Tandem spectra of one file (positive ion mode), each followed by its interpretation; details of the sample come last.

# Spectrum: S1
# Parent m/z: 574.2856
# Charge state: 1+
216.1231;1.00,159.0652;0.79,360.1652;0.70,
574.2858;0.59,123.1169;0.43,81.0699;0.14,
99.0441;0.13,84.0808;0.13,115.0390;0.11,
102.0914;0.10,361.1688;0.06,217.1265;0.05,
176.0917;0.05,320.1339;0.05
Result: Ion formula probably C27H44NO12+. It comes off at 4.0 min.
Assigned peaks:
  81.0699 C6H9+
  84.0808 C5H10N+
  99.0441 C5H7O2+
  102.0914 C5H12NO+
  115.0390 C5H7O3+
  159.0652 C7H11O4+
  176.0917 C7H14NO4+
  216.1231 C10H18NO4+
  320.1339 C13H22NO8+
  360.1652 C16H26NO8+
  574.2858 C27H44NO12+ precursor

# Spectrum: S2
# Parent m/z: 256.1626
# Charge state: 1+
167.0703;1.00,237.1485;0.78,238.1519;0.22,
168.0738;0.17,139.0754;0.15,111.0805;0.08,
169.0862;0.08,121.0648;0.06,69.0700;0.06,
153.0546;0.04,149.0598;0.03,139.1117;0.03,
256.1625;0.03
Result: Ion C14H23O4+, likely [M+H]+ of C14H22O4; structure open. What was isolated is the M+1 isotope of that ion. It comes off at 4.0 min.

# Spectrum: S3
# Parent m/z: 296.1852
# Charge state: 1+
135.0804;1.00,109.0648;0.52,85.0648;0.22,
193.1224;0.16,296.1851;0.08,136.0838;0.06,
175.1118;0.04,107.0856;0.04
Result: Ion formula probably C16H26NO4+. It comes off at 4.0 min.
Assigned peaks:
  85.0648 C5H9O+
  107.0856 C8H11+
  109.0648 C7H9O+
  135.0804 C9H11O+
  175.1118 C12H15O+
  193.1224 C12H17O2+
  296.1851 C16H26NO4+ precursor

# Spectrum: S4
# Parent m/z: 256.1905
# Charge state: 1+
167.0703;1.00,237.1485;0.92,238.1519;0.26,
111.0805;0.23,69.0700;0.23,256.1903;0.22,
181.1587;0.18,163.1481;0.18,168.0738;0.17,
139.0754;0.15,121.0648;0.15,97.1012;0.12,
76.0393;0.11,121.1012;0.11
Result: The ion is C14H26NO3+. Some main peaks are unassigned, so the spectrum may be mixed. It comes off at 4.0 min.

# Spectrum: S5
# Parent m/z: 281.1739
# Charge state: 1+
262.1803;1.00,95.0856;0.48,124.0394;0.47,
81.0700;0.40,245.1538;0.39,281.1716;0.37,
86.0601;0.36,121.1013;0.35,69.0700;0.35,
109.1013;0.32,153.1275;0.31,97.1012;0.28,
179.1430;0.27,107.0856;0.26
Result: Ion formula probably C16H25O4+. This scan alone may not settle the call. It comes off at 4.0 min.
Assigned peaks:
  69.0700 C5H9+
  81.0700 C6H9+
  95.0856 C7H11+
  97.1012 C7H13+
  107.0856 C8H11+
  109.1013 C8H13+
  153.1275 C10H17O+
  179.1430 C12H19O+
  245.1538 C16H21O2+ loss of 2 H2O
  281.1716 C16H25O4+ precursor

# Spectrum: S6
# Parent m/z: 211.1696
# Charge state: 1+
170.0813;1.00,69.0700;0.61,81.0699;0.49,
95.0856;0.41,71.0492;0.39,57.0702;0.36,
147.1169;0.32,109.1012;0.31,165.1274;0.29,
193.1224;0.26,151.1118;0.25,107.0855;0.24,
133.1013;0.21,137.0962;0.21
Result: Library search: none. No formula scored well. Precursor loses C2H6O to 165.1274. Fragments with one fitting formula: 165.1274 C11H17O+, 151.1118 C10H15O+, 137.0962 C9H13O+, 109.1012 C8H13+, 107.0855 C8H11+, 95.0856 C7H11+, 81.0699 C6H9+, 71.0492 C4H7O+, 69.0700 C5H9+, 57.0702 C4H9+. It comes off at 4.0 min.

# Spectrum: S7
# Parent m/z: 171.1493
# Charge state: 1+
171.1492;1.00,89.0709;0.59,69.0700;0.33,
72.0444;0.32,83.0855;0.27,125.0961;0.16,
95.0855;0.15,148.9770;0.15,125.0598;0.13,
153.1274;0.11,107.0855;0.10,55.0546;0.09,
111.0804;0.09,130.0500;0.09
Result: Ion C9H19N2O+, likely [M+H]+ of C9H18N2O; structure open. This scan alone may not settle the call. It comes off at 4.0 min.
Assigned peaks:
  55.0546 C4H7+
  69.0700 C5H9+
  72.0444 C3H6NO+ loss of C6H13N
  83.0855 C6H11+ loss of C3H8N2O
  89.0709 C3H9N2O+ loss of C6H10
  95.0855 C7H11+ loss of C2H8N2O
  107.0855 C8H11+ loss of CH8N2O
  111.0804 C7H11O+ loss of C2H8N2
  125.0961 C8H13O+ loss of CH6N2
  171.1492 C9H19N2O+ precursor

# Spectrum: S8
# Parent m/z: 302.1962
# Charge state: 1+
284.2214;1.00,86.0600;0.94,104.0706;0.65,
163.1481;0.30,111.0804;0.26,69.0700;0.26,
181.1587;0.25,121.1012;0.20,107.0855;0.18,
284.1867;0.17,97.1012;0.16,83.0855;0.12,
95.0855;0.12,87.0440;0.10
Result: Ion C15H28NO5+, likely [M+H]+ of C15H27NO5; structure open. It comes off at 4.1 min.
Assigned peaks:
  69.0700 C5H9+
  83.0855 C6H11+
  86.0600 C4H8NO+
  87.0440 C4H7O2+
  95.0855 C7H11+
  97.1012 C7H13+
  104.0706 C4H10NO2+
  107.0855 C8H11+
  111.0804 C7H11O+
  163.1481 C12H19+
  181.1587 C12H21O+
  284.1867 C15H26NO4+ loss of H2O

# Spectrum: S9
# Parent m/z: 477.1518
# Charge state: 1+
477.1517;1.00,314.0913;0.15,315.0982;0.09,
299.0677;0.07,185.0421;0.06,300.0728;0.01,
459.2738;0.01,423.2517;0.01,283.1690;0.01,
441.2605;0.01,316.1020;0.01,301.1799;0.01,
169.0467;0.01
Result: Ion C25H26NaO8+, likely [M+Na]+ of C25H26O8; structure open. Likely class: Benzene and substituted derivatives. It comes off at 4.1 min.
Assigned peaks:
  185.0421 C6H10NaO5+
  283.1690 C19H23O2+
  299.0677 C18H12NaO3+
  314.0913 C19H15NaO3+•
  315.0982 C19H16NaO3+
  477.1517 C25H26NaO8+ precursor
Candidates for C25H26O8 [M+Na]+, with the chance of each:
  24% Methyl-terfestatin A, COc1c(OC2OC(CO)C(O)C(O)C2O)c(-c2ccccc2)cc(O)c1-c1ccccc1
  4% COc1cc(-c2ccccc2)c(OC2OC(CO)C(O)C(O)C2O)c(O)c1-c1ccccc1
  72% none of these

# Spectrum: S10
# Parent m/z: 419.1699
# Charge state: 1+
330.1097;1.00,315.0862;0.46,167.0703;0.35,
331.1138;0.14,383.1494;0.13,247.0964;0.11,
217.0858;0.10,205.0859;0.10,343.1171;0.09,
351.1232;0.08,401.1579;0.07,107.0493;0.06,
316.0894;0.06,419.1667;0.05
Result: [M+H]+ of C22H26O8; best candidate, uncertain: syringaresinol, COc1cc(C2OCC3C(c4cc(OC)c(O)c(OC)c4)OCC23)cc(OC)c1O. It comes off at 4.1 min.
Assigned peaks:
  107.0493 C7H7O+
  167.0703 C9H11O3+
  205.0859 C12H13O3+
  217.0858 C13H13O3+
  247.0964 C14H15O4+
  315.0862 C17H15O6+
  330.1097 C18H18O6+•
  343.1171 C19H19O6+ loss of C3H8O2
  351.1232 C21H19O5+ loss of CH8O3
  383.1494 C22H23O6+ loss of 2 H2O
  419.1667 C22H27O8+ precursor
Candidates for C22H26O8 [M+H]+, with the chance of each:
  67% syringaresinol, COc1cc(C2OCC3C(c4cc(OC)c(O)c(OC)c4)OCC23)cc(OC)c1O
  33% none of these

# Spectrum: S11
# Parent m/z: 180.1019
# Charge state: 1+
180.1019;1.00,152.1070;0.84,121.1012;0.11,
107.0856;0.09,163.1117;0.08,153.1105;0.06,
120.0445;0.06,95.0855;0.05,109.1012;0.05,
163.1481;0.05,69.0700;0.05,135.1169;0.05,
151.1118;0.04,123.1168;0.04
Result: Ion C10H14NO2+, likely [M+H]+ of C10H13NO2; structure open. It comes off at 4.1 min.
Assigned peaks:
  69.0700 C5H9+
  95.0855 C7H11+ loss of C3H3NO2
  107.0856 C8H11+ loss of C2H3NO2
  109.1012 C8H13+ loss of C2HNO2
  120.0445 C7H6NO+ loss of C3H8O
  152.1070 C9H14NO+ loss of CO
  180.1019 C10H14NO2+ precursor
Candidates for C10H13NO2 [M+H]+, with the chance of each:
  47% fusaric acid, CCCCc1ccc(C(=O)O)nc1
  53% none of these

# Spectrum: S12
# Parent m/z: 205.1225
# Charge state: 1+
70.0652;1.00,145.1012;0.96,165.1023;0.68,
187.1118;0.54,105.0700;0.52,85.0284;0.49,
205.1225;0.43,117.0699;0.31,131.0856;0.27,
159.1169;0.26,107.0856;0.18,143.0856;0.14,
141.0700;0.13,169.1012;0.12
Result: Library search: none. No formula scored well. Precursor loses H2O to 187.1118, 2 H2O to 169.1012, CH2O2 to 159.1169, C2H4O2 to 145.1012. Fragments with one fitting formula: 165.1023 C9H13N2O+, 159.1169 C12H15+, 145.1012 C11H13+, 143.0856 C11H11+, 131.0856 C10H11+, 117.0699 C9H9+, 107.0856 C8H11+, 105.0700 C8H9+, 85.0284 C4H5O2+, 70.0652 C4H8N+. It comes off at 4.1 min.

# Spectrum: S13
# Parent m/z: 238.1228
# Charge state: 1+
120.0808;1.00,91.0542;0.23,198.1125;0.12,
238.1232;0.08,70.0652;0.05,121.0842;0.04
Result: Ion C16H16NO+, likely [M+H]+ of C16H15NO; structure open. It comes off at 4.1 min.
Assigned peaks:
  70.0652 C4H8N+
  91.0542 C7H7+
  120.0808 C8H10N+
  238.1232 C16H16NO+ precursor

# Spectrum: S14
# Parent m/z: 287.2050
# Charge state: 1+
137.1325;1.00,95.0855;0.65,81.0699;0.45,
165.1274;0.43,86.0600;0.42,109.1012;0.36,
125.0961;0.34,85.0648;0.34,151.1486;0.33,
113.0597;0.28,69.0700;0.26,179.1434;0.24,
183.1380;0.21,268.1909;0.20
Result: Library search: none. No formula scored well. Fragments with one fitting formula: 151.1486 C11H19+, 137.1325 C10H17+, 125.0961 C8H13O+, 113.0597 C6H9O2+, 109.1012 C8H13+, 95.0855 C7H11+, 86.0600 C4H8NO+, 85.0648 C5H9O+, 81.0699 C6H9+, 69.0700 C5H9+. It comes off at 4.1 min.

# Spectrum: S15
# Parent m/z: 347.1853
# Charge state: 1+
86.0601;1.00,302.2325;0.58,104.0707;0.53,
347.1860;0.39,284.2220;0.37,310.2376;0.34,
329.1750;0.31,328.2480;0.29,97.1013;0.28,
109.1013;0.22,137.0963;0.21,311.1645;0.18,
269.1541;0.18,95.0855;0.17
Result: Ion C20H27O5+, likely [M+H]+ of C20H26O5; structure open. It comes off at 4.1 min.
Assigned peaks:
  95.0855 C7H11+
  97.1013 C7H13+
  109.1013 C8H13+
  137.0963 C9H13O+
  269.1541 C18H21O2+ loss of C2H6O3
  311.1645 C20H23O3+ loss of 2 H2O
  329.1750 C20H25O4+ loss of H2O
  347.1860 C20H27O5+ precursor
Candidates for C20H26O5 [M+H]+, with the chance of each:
  38% 17-hydroxyjolkinolide B, CC1(C)CCCC2(C)C1CCC13OC1C1=C(CO)C(=O)OC14OC4C23
  8% CC1=C2C3OC34CCC3C(C)(C)C(O)CCC3(C)C4C3OC23OC1=O
  4% CC1=C2C(=CC3C4(C)CCC(O)C(C)(CO)C4CCC34OC24)OC1=O
  50% none of these

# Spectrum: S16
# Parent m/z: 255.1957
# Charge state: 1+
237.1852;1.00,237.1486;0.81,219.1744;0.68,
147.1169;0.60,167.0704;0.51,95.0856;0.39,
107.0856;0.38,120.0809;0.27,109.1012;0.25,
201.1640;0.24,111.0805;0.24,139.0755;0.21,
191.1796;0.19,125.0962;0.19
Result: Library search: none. No formula scored well. Precursor loses H2O to 237.1852, 2 H2O to 219.1744, 3 H2O to 201.1640, CH2O2 + H2O to 191.1796. Fragments with one fitting formula: 125.0962 C8H13O+, 111.0805 C7H11O+, 109.1012 C8H13+, 107.0856 C8H11+, 95.0856 C7H11+. It comes off at 4.2 min.

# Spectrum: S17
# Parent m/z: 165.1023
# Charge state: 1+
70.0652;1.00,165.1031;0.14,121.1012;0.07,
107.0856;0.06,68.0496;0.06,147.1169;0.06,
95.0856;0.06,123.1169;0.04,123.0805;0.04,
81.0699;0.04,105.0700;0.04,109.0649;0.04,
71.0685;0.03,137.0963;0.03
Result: Ion C9H13N2O+, likely [M+H]+ of C9H12N2O; structure open. It comes off at 4.2 min.
Assigned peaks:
  68.0496 C4H6N+ loss of C5H7NO
  70.0652 C4H8N+ loss of C5H5NO
  95.0856 C7H11+ loss of C2H2N2O
  107.0856 C8H11+ loss of CH2N2O
  165.1031 C9H13N2O+ precursor
Candidates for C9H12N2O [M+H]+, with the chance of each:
  10% pyrrolidin-2-yl(pyrrol-1-yl)methanone, O=C(C1CCCN1)n1cccc1
  90% none of these

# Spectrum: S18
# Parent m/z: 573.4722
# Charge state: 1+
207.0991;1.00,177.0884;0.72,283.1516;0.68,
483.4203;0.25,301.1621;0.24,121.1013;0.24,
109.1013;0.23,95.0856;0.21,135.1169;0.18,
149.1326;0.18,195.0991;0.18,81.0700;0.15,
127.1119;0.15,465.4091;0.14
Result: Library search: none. No formula scored well. Fragments with one fitting formula: 149.1326 C11H17+, 135.1169 C10H15+, 127.1119 C8H15O+, 109.1013 C8H13+, 95.0856 C7H11+, 81.0700 C6H9+. It comes off at 4.2 min.

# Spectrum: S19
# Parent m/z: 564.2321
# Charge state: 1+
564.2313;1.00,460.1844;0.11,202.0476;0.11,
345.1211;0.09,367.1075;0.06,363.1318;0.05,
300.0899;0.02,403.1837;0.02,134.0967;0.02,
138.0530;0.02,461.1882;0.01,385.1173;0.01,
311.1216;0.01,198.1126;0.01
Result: Ion C28H35N3NaO8+, likely [M+Na]+ of C28H35N3O8; structure open. It comes off at 4.2 min.
Assigned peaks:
  134.0967 C9H12N+
  138.0530 C5H9NNaO2+
  198.1126 C10H16NO3+
  202.0476 C9H9NNaO3+
  300.0899 C19H12N2O2+•
  311.1216 C12H20N2NaO6+
  345.1211 C19H18N2NaO3+
  363.1318 C19H20N2NaO4+
  385.1173 C21H18N2NaO4+
  403.1837 C19H28N2NaO6+
  460.1844 C24H27N3NaO5+
  564.2313 C28H35N3NaO8+ precursor

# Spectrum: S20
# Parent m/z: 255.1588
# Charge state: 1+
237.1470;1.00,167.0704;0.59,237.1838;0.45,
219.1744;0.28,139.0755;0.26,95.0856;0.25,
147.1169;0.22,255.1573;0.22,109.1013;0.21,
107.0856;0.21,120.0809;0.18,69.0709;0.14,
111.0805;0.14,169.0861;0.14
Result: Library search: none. No formula scored well. Precursor loses C6H10O4 to 109.1013. Fragments with one fitting formula: 147.1169 C11H15+, 139.0755 C8H11O2+, 120.0809 C8H10N+, 111.0805 C7H11O+, 109.1013 C8H13+, 107.0856 C8H11+, 95.0856 C7H11+. It comes off at 4.2 min.

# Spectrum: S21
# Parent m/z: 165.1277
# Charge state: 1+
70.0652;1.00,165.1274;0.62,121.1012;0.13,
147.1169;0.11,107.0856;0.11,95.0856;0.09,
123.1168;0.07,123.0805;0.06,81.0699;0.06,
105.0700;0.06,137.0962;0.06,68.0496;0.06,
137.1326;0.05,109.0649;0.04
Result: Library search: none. No formula scored well. Precursor loses H2O to 147.1169. Fragments with one fitting formula: 147.1169 C11H15+, 137.0962 C9H13O+, 123.0805 C8H11O+, 107.0856 C8H11+, 105.0700 C8H9+, 95.0856 C7H11+, 81.0699 C6H9+. It comes off at 4.2 min.

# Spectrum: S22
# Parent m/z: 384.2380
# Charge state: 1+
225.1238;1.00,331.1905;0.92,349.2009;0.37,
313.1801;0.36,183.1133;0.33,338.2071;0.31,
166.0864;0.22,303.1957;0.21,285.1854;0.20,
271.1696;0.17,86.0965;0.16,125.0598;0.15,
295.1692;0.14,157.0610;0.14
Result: The ion is C20H34NO6+. It comes off at 4.2 min.
Assigned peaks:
  125.0598 C7H9O2+
  166.0864 C9H12NO2+
  271.1696 C18H23O2+
  285.1854 C19H25O2+ loss of CH9NO4
  295.1692 C20H23O2+ loss of H11NO4
  303.1957 C19H27O3+ loss of CH7NO3
  313.1801 C20H25O3+ loss of H9NO3
  331.1905 C20H27O4+ loss of 2 H2O + NH3
  349.2009 C20H29O5+ loss of H2O + NH3

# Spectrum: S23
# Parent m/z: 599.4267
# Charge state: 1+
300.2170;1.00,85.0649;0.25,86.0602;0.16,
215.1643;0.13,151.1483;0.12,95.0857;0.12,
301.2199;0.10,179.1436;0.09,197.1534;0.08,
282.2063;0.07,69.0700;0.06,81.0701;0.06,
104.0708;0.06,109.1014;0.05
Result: Ion formula probably C32H59N2O8+. It comes off at 4.3 min.
Assigned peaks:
  69.0700 C5H9+
  81.0701 C6H9+
  85.0649 C5H9O+
  86.0602 C4H8NO+
  95.0857 C7H11+
  104.0708 C4H10NO2+
  109.1014 C8H13+
  151.1483 C11H19+
  179.1436 C12H19O+
  197.1534 C12H21O2+
  215.1643 C12H23O3+
  282.2063 C16H28NO3+
  300.2170 C16H30NO4+

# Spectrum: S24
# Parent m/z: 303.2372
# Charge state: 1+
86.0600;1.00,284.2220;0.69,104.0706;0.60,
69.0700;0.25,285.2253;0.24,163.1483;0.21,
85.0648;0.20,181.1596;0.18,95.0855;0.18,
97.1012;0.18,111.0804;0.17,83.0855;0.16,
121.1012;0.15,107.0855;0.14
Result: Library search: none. No formula scored well. Fragments with one fitting formula: 104.0706 C4H10NO2+, 97.1012 C7H13+, 95.0855 C7H11+, 86.0600 C4H8NO+, 85.0648 C5H9O+, 83.0855 C6H11+, 69.0700 C5H9+. It comes off at 4.3 min.

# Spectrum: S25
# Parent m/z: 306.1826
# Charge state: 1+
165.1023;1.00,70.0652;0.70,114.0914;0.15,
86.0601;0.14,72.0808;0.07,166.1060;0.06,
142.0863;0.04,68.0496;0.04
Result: Ion formula probably C16H24N3O3+. It comes off at 4.3 min.
Assigned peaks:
  70.0652 C4H8N+
  72.0808 C4H10N+
  86.0601 C4H8NO+
  114.0914 C6H12NO+
  165.1023 C9H13N2O+

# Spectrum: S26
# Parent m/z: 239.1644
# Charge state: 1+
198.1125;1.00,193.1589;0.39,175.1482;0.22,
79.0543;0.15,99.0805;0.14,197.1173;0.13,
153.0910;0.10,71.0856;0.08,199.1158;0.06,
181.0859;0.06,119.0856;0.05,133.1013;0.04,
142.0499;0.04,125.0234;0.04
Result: Ion formula probably C14H23O3+. It comes off at 4.3 min.
Assigned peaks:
  71.0856 C5H11+
  79.0543 C6H7+
  99.0805 C6H11O+
  119.0856 C9H11+
  133.1013 C10H13+
  153.0910 C9H13O2+ loss of C5H10O
  175.1482 C13H19+ loss of CH2O2 + H2O
  181.0859 C10H13O3+ loss of C4H10
  193.1589 C13H21O+ loss of CH2O2
  197.1173 C11H17O3+ loss of C3H6

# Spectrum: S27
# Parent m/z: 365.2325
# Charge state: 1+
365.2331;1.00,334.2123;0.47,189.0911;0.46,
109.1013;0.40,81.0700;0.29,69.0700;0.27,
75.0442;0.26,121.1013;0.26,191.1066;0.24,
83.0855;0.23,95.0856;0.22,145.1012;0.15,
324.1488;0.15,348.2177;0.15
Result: Ion C21H33O5+, likely [M+H]+ of C21H32O5; structure open. It comes off at 4.3 min.
Assigned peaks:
  69.0700 C5H9+
  75.0442 C3H7O2+
  81.0700 C6H9+
  83.0855 C6H11+
  95.0856 C7H11+
  109.1013 C8H13+
  145.1012 C11H13+
  189.0911 C12H13O2+
  191.1066 C12H15O2+
  365.2331 C21H33O5+ precursor

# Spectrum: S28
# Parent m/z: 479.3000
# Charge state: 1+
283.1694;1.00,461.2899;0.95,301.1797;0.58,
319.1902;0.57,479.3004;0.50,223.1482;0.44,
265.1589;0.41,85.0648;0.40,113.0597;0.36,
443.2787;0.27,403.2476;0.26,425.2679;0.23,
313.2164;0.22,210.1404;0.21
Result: Ion C27H43O7+, likely [M+H]+ of C27H42O7; structure open. Likely class: Steroids and steroid derivatives. It comes off at 4.3 min.
Assigned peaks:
  85.0648 C5H9O+
  113.0597 C6H9O2+
  210.1404 C16H18+•
  223.1482 C17H19+
  301.1797 C19H25O3+
  313.2164 C21H29O2+
  319.1902 C19H27O4+
  403.2476 C24H35O5+ loss of C3H8O2
  425.2679 C27H37O4+ loss of 3 H2O
  443.2787 C27H39O5+ loss of 2 H2O
  461.2899 C27H41O6+ loss of H2O
  479.3004 C27H43O7+ precursor

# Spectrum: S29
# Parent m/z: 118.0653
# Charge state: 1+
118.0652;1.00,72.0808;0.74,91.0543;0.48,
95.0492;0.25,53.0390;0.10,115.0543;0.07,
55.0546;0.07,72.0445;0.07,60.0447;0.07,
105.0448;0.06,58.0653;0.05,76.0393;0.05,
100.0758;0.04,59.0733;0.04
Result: Ion formula probably C8H8N+. It comes off at 4.3 min.

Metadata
Organism or sample type: Alternaria
Instrument: Q Exactive
Time: 3 weeks
Method: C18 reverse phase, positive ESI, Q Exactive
Extract: ethyl acetate
Material: fungal culture extract
Project: Chemical and Genetic Fungal Diversity
MassIVE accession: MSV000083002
